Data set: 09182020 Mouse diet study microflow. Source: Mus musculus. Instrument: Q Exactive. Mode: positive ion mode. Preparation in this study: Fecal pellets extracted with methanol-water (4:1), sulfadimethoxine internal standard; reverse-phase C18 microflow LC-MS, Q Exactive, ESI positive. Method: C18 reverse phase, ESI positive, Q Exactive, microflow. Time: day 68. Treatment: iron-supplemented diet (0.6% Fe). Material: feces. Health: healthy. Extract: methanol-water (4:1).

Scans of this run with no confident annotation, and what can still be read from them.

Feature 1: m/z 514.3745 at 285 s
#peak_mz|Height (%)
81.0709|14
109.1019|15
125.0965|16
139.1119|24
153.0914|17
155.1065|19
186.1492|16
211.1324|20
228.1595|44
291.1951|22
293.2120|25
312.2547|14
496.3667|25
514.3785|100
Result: Neutral losses: H2O to 496.3667. By mass alone: 139.1119 C9H15O+, 125.0965 C8H13O+, 109.1019 C8H13+. No confident formula. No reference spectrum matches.

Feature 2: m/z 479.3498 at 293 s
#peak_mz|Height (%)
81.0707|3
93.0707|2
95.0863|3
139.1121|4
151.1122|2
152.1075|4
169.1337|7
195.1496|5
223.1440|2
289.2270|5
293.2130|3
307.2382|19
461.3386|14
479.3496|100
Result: By mass alone: 169.1337 C9H17N2O+, 152.1075 C9H14NO+, 151.1122 C10H15O+, 139.1121 C9H15O+, 95.0863 C7H11+, 93.0707 C7H9+, 81.0707 C6H9+. No confident formula. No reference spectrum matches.

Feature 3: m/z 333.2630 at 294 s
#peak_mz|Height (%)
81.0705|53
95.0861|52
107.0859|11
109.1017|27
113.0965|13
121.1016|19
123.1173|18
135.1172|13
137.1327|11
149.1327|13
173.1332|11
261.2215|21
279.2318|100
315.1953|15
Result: Neutral losses: 3 H2O to 279.2318. Likely formula C18H36O5 ([M+H]+, ion C18H37O5+).

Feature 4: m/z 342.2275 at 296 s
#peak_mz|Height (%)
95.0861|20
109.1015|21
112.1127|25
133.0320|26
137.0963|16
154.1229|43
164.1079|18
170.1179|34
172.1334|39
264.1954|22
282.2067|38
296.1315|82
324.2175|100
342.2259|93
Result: Neutral losses: H2O to 324.2175, C2H4O2 to 282.2067. By mass alone: 172.1334 C9H18NO2+, 170.1179 C9H16NO2+, 164.1079 C10H14NO+, 154.1229 C9H16NO+, 137.0963 C9H13O+, 112.1127 C7H14N+, 109.1015 C8H13+, 95.0861 C7H11+. No confident formula. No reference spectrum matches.

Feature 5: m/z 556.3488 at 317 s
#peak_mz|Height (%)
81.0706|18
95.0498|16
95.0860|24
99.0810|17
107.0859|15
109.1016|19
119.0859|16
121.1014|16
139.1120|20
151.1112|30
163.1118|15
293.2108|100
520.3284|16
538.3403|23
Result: Neutral losses: H2O to 538.3403, 2 H2O to 520.3284. By mass alone: 139.1120 C9H15O+, 119.0859 C9H11+, 109.1016 C8H13+, 107.0859 C8H11+, 99.0810 C6H11O+, 95.0860 C7H11+, 95.0498 C6H7O+, 81.0706 C6H9+. No confident formula. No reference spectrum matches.

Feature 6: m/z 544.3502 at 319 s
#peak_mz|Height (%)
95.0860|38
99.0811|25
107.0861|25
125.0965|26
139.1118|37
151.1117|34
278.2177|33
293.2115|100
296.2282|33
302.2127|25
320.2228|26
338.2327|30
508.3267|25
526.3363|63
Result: By mass alone: 139.1118 C9H15O+, 125.0965 C8H13O+, 107.0861 C8H11+, 99.0811 C6H11O+, 95.0860 C7H11+. No confident formula. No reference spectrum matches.

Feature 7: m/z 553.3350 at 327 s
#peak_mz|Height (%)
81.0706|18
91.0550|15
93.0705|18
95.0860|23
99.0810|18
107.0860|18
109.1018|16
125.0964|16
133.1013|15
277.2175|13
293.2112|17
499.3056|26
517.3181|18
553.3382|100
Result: Neutral losses: 3 H2O to 499.3056. Ion formula probably C30H49O9+. This ion alone may not settle the call.

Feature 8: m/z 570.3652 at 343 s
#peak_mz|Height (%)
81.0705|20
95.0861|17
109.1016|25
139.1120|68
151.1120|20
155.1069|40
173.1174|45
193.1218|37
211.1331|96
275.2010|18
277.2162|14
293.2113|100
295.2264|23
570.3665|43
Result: By mass alone: 173.1174 C9H17O3+, 155.1069 C9H15O2+, 151.1120 C10H15O+, 139.1120 C9H15O+, 109.1016 C8H13+, 95.0861 C7H11+, 81.0705 C6H9+. No confident formula. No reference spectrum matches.

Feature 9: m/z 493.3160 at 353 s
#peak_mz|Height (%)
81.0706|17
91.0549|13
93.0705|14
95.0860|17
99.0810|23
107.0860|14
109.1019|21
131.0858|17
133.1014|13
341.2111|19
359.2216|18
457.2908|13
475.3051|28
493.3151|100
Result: Ion formula probably C28H45O7+.

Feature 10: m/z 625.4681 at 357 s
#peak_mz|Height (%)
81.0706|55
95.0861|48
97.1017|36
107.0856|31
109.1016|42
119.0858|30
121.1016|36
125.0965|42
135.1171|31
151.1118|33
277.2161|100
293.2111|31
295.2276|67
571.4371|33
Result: By mass alone: 151.1118 C10H15O+, 125.0965 C8H13O+, 119.0858 C9H11+, 109.1016 C8H13+, 107.0856 C8H11+, 97.1017 C7H13+, 95.0861 C7H11+, 81.0706 C6H9+. Candidate ion formulas, none certain: C37H61N4O4+ 0.15. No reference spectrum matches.

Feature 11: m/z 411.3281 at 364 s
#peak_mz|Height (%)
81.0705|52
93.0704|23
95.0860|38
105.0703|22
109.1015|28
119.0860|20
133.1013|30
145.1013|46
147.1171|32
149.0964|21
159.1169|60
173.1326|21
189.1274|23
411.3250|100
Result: By mass alone: 173.1326 C13H17+, 159.1169 C12H15+, 145.1013 C11H13+, 109.1015 C8H13+, 105.0703 C8H9+, 95.0860 C7H11+, 93.0704 C7H9+, 81.0705 C6H9+. No confident formula. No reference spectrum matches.

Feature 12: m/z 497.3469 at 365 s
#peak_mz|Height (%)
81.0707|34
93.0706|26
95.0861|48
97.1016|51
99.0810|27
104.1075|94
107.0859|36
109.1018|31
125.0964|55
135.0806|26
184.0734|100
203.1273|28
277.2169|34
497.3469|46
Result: By mass alone: 125.0964 C8H13O+, 109.1018 C8H13+, 107.0859 C8H11+, 104.1075 C5H14NO+, 99.0810 C6H11O+, 97.1016 C7H13+, 95.0861 C7H11+, 81.0707 C6H9+. No confident formula. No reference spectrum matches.

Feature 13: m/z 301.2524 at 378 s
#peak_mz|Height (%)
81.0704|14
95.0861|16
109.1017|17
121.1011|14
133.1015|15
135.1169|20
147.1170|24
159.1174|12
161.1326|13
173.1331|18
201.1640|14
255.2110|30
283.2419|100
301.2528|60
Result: Neutral losses: H2O to 283.2419, C2H6O to 255.2110. Composition C21H33O+; not identified further.

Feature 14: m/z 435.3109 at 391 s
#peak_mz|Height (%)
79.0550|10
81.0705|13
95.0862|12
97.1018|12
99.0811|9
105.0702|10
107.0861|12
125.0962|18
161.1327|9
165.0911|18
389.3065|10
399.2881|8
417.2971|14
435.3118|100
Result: Neutral losses: CH2O2 to 389.3065. Ion formula probably C26H43O5+. This ion alone may not settle the call.

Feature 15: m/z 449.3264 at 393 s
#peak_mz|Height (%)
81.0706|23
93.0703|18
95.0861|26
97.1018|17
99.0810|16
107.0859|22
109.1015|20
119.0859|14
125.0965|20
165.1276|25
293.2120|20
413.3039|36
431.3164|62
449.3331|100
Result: Neutral losses: H2O to 431.3164. By mass alone: 165.1276 C11H17O+, 125.0965 C8H13O+, 109.1015 C8H13+, 107.0859 C8H11+, 97.1018 C7H13+, 95.0861 C7H11+, 93.0703 C7H9+, 81.0706 C6H9+. No confident formula. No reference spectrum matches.

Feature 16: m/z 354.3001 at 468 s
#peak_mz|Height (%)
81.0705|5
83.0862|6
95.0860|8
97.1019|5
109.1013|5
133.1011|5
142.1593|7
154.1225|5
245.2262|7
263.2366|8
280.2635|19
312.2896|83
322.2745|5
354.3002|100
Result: Neutral losses: C2H2O to 312.2896. Composition C21H40NO3+; not identified further.
